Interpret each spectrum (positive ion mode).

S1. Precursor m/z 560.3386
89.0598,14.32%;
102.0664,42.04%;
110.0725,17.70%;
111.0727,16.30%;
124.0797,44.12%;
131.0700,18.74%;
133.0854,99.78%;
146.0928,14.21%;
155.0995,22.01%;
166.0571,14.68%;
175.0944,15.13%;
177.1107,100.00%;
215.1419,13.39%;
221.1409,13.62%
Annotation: Low-mass fragments fit 89.0598 C4H9O2+. RT = 5.0 min

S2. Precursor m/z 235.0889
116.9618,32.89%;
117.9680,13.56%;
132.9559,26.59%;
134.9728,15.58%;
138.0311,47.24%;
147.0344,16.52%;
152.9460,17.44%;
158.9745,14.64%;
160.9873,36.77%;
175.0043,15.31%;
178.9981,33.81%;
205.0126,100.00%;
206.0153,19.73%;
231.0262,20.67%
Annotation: Likely iron adduct ion: FeC11H19N2+. This scan alone may not settle the call. RT = 3.2 min

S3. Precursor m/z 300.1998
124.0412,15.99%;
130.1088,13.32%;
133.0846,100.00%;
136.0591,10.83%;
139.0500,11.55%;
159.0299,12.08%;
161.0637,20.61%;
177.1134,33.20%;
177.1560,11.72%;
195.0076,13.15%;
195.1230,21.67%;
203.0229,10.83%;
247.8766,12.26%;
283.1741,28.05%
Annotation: Neutral losses: NH3 to 283.1741. RT = 1.6 min

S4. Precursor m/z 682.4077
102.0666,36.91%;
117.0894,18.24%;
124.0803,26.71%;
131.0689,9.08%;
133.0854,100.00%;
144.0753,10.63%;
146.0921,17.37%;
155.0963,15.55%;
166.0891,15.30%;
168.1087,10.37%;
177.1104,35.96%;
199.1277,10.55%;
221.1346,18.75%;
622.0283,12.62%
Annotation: Low-mass fragments fit 144.0753 C5H10N3O2+. RT = 5.7 min

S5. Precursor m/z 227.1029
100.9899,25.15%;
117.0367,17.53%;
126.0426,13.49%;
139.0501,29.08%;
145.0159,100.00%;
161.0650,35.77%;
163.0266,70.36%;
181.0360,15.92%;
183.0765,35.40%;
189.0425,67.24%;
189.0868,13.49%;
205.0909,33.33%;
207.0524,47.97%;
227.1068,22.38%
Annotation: Candidate ion formulas, none certain: C10H15N2O4+ (44% of fragment height). RT = 3.2 min

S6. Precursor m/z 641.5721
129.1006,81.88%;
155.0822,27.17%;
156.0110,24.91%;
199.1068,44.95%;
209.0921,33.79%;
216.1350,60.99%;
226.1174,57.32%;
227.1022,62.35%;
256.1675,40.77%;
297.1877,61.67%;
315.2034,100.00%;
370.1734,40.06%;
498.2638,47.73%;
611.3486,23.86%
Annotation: No annotation. RT = 3.6 min

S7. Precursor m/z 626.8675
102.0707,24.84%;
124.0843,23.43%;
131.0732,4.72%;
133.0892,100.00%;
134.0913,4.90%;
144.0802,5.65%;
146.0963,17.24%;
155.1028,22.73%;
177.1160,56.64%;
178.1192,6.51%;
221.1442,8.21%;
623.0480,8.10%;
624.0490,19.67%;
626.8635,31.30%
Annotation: Low-mass fragments fit 146.0963 C10H12N+, 144.0802 C10H10N+. RT = 5.1 min

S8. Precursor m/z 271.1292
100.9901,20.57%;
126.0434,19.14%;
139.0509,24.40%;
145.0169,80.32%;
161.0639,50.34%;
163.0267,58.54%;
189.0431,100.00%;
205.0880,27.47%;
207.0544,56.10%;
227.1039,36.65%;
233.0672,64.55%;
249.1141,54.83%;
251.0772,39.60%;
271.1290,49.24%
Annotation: Likely calcium adduct ion: CaC9H24N2O3Na+. RT = 3.6 min

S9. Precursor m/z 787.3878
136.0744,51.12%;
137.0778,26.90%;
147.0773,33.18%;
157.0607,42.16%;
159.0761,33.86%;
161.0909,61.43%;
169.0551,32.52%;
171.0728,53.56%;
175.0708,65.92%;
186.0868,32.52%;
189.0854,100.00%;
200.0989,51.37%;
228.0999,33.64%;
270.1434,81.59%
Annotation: Low-mass fragments fit 161.0909 C6H13N2O3+. RT = 4.5 min

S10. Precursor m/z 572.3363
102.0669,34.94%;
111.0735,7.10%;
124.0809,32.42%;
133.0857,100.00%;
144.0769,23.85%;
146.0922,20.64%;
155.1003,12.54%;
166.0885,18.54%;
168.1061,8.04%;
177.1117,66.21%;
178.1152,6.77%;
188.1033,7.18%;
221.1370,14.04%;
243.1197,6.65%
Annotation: Tentatively [N-]=[N+]=NCCOCCOCCOCCOCCOCCOCCOCCOCCOCCOCCOCCO (C24H49N3O12, [M+H]+). This scan alone may not settle the call. RT = 5.5 min.
Chance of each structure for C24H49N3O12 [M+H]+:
[N-]=[N+]=NCCOCCOCCOCCOCCOCCOCCOCCOCCOCCOCCOCCO 68%
something else 32%
Fragment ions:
243.1197 C7H19N2O7+
221.1370 C10H21O5+
188.1033 C7H14N3O3+
177.1117 C8H17O4+
146.0922 C5H12N3O2+
144.0769 C5H10N3O2+
133.0857 C6H13O3+

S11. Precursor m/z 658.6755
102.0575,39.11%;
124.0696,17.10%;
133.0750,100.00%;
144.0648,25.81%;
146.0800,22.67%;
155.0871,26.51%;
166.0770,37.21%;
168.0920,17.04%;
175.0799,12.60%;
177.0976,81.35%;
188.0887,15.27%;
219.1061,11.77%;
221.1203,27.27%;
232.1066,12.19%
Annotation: Low-mass fragments fit 146.0800 C6H12NO3+, 144.0648 C6H10NO3+. RT = 5.7 min

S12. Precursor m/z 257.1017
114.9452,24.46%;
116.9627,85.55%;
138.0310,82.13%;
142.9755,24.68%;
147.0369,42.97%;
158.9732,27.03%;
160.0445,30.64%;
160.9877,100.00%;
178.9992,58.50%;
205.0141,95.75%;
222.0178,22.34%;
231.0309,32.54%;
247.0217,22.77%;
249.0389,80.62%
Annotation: Likely metal adduct ion. This scan alone may not settle the call. RT = 3.5 min

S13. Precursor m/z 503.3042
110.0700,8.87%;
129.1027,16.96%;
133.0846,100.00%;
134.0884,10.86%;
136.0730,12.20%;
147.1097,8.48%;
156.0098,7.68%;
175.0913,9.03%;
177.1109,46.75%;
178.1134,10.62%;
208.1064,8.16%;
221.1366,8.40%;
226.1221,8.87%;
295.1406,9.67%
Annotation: Low-mass fragments fit 129.1027 C6H13N2O+. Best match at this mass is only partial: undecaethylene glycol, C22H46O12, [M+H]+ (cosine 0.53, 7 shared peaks). RT = 3.6 min

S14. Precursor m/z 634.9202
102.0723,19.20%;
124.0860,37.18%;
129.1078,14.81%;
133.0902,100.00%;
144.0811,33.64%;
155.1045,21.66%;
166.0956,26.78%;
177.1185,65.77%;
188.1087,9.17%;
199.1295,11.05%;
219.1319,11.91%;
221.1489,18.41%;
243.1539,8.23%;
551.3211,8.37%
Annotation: Low-mass fragments fit 144.0811 C10H10N+. RT = 5.1 min

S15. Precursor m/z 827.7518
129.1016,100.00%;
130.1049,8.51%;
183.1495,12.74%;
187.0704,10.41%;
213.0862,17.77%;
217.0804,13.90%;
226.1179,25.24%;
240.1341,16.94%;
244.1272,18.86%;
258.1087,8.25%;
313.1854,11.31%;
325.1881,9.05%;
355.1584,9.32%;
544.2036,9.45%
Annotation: Unknown. RT = 3.7 min

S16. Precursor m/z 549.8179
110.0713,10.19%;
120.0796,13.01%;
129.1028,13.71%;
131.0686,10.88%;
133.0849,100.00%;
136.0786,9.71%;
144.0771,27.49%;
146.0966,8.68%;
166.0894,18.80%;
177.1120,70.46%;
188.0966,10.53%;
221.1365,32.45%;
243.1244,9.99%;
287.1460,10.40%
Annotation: Low-mass fragments fit 146.0966 C10H12N+, 129.1028 C6H13N2O+. RT = 4.9 min

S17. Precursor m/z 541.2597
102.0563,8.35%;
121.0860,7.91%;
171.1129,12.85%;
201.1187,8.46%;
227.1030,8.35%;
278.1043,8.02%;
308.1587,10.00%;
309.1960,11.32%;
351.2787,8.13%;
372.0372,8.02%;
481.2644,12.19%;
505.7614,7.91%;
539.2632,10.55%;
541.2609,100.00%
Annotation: Ion formula probably C22H46KO12+. Another ion of the same compound would help confirm this. RT = 3.7 min

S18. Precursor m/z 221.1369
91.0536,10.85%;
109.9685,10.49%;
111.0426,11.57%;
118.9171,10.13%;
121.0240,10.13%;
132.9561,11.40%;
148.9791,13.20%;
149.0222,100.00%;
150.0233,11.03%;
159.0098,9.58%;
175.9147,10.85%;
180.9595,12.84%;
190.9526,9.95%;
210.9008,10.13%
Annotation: Low-mass fragments fit 91.0536 C7H7+. RT = 2.2 min

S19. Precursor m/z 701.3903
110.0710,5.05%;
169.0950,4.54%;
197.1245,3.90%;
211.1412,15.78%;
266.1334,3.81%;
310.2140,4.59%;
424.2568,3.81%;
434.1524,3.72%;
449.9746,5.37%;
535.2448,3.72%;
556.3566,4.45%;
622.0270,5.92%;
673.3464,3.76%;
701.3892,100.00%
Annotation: Ion formula probably C30H62NaO16+. Another ion of the same compound would help confirm this. RT = 4.2 min

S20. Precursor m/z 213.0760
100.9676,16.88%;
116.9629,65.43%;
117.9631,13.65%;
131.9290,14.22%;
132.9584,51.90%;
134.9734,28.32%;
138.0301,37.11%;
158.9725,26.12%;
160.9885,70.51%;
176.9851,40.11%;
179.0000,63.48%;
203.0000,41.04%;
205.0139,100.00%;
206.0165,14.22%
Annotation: Likely calcium adduct ion: CaC7H18O3Na+. RT = 3.0 min

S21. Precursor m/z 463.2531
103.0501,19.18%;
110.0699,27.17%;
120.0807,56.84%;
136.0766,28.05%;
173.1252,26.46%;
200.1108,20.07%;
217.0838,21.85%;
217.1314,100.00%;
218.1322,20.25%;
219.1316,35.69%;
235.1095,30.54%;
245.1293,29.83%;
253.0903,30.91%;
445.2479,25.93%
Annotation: Ion formula probably C23H35N4O6+. RT = 4.2 min.
Fragment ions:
253.0903 C10H13N4O4+
245.1293 C14H17N2O2+
219.1316 C9H19N2O4+
217.1314 C13H17N2O+
136.0766 C8H10NO+
120.0807 C8H10N+
110.0699 C5H8N3+
103.0501 C3H7N2O2+

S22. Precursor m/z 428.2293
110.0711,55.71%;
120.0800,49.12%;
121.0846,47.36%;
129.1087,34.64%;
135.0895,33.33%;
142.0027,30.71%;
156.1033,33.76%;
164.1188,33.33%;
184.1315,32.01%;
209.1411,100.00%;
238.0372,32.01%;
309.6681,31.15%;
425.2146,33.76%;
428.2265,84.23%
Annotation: Low-mass fragments fit 121.0846 C5H13O3+. RT = 4.5 min

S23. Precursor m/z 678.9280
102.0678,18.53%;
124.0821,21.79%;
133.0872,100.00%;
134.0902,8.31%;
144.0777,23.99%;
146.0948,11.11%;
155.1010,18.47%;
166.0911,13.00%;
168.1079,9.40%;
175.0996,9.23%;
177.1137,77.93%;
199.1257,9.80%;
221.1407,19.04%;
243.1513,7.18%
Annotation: Unassigned. RT = 5.2 min

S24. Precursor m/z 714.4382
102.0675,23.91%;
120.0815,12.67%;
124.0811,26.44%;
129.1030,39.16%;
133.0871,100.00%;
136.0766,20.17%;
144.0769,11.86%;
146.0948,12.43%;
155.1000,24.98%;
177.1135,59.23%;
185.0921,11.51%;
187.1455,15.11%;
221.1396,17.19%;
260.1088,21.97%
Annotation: Low-mass fragments fit 136.0766 C8H10NO+, 129.1030 C6H13N2O+, 120.0815 C8H10N+. Possible markers: 136.0766 (tyrosine immonium). RT = 5.3 min

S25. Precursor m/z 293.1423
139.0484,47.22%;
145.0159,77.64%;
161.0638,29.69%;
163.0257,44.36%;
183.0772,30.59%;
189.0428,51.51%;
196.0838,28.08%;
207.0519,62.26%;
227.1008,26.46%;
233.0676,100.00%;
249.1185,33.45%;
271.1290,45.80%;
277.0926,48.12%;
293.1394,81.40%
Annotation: Likely calcium adduct ion: CaC15H25O3+. RT = 3.8 min

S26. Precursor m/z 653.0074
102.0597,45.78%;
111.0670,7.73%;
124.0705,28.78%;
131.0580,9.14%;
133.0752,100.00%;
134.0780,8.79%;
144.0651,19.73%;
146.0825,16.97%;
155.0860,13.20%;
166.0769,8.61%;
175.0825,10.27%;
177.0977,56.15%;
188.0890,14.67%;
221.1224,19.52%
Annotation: Low-mass fragments fit 155.0860 C12H11+, 144.0651 C6H10NO3+. RT = 5.7 min

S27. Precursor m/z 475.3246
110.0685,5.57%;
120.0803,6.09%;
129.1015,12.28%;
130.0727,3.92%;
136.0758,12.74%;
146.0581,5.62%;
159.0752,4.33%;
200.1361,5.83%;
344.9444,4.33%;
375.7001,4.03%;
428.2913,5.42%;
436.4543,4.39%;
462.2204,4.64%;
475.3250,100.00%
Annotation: Tentatively O=C1CCCCCNC(=O)CCCCCNC(=O)CCCCCNC(=O)CCCCCN1 (C24H44N4O4, [M+Na]+). Another ion of the same compound would help confirm this. RT = 3.8 min.
Fragment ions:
475.3250 precursor
200.1361 C7H19N3NaO2+
159.0752 C6H11N2O3+
146.0581 C7H9NNaO+
136.0758 C8H10NO+
129.1015 C6H13N2O+
120.0803 C8H10N+
110.0685 C3H9N3Na+

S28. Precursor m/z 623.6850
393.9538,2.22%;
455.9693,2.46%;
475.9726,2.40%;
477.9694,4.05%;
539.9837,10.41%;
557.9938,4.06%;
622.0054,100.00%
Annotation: Likely inorganic or metal-containing ion. RT = 5.6 min

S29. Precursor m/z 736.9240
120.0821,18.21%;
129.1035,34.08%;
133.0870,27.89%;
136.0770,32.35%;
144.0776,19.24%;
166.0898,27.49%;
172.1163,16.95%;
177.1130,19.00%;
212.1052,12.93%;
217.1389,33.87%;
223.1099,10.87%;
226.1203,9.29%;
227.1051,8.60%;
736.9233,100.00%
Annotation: No confident match or formula. RT = 5.3 min

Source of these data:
Source: Homo sapiens
Mass spectrometer: maXis
Study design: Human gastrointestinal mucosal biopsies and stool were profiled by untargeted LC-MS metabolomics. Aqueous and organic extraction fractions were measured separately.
Sample metadata: method: aqueous extract, maXis; material: gastrointestinal mucosal biopsy or stool
Study: Human dataset
MassIVE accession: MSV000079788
